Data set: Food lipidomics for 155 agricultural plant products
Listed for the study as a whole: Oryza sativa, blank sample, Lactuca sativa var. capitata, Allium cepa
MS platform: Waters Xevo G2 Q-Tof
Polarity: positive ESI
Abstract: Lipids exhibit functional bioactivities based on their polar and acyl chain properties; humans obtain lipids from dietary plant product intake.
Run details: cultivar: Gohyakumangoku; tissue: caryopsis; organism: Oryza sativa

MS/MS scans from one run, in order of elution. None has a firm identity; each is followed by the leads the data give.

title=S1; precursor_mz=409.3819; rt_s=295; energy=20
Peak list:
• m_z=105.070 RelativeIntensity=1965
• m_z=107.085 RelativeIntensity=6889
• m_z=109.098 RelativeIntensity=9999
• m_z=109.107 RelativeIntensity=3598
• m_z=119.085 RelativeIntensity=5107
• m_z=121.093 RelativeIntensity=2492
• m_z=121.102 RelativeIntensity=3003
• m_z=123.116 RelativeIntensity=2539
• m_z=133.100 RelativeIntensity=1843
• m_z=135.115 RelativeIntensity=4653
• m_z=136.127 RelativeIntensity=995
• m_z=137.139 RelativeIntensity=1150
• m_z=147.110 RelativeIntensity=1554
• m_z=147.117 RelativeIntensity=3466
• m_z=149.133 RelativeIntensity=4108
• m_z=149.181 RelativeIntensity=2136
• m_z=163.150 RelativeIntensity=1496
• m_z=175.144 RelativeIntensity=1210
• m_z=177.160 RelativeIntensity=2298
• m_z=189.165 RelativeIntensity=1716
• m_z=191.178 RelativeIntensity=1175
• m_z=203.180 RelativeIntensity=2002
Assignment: Tentative composition C30H49+.
Peak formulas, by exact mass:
m/z 105.070 C8H9+
m/z 107.085 C8H11+
m/z 119.085 C9H11+
m/z 121.102 C9H13+
m/z 123.116 C9H15+
m/z 133.100 C10H13+
m/z 147.117 C11H15+
m/z 149.133 C11H17+
m/z 189.165 C14H21+
m/z 191.178 C14H23+
m/z 203.180 C15H23+

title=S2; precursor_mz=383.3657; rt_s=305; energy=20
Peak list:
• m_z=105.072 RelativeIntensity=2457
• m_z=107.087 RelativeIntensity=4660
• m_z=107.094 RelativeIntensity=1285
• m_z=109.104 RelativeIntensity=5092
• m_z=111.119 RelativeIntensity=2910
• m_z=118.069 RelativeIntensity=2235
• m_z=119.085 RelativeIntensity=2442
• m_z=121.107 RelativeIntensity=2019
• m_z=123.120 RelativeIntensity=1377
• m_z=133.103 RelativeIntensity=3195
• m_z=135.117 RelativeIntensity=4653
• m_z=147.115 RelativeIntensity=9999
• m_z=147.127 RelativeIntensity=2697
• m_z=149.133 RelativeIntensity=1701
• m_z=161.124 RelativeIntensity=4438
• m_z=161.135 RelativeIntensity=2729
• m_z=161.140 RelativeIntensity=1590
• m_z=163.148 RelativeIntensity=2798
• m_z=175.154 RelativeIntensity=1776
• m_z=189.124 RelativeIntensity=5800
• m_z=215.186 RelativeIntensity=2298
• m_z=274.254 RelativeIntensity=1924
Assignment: Tentative composition C28H47+. Much of the strong signal is not assigned to this ion.

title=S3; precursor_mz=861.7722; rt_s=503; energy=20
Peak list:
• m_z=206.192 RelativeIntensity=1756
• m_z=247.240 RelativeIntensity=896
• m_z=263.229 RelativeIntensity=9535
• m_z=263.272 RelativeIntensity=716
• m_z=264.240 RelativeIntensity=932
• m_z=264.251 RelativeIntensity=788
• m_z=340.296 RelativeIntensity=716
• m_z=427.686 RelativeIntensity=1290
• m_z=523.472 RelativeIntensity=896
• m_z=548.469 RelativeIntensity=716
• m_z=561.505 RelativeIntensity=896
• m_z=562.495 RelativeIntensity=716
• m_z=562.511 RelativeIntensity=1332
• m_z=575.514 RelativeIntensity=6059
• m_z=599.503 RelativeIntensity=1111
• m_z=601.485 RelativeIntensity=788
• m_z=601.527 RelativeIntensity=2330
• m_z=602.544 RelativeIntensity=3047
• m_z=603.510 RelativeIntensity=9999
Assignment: Tentative composition C53H101N2O6+. This ion alone may not settle the call.
Peak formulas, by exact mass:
m/z 206.192 C14H24N+
m/z 247.240 C13H31N2O2+
m/z 263.272 C19H35+
m/z 523.472 C33H63O4+
m/z 548.469 C34H62NO4+
m/z 561.505 C33H69O6+
m/z 575.514 C36H67N2O3+
m/z 599.503 C34H67N2O6+
m/z 603.510 C37H67N2O4+

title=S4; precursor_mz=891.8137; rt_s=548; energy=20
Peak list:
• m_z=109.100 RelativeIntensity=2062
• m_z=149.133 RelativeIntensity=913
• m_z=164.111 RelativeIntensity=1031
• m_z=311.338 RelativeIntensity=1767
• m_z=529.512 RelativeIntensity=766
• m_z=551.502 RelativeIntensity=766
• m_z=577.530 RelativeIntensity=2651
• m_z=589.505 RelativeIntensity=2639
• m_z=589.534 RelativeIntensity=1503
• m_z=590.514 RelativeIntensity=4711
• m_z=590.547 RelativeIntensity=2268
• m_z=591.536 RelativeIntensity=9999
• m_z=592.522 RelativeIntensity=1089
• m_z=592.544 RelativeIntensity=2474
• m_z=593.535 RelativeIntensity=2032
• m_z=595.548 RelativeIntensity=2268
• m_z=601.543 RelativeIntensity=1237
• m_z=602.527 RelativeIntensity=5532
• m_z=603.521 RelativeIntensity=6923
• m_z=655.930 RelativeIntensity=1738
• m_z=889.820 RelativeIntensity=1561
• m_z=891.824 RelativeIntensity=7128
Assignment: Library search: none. No confident formula. Fragments with one fitting formula: 149.133 C11H17+.
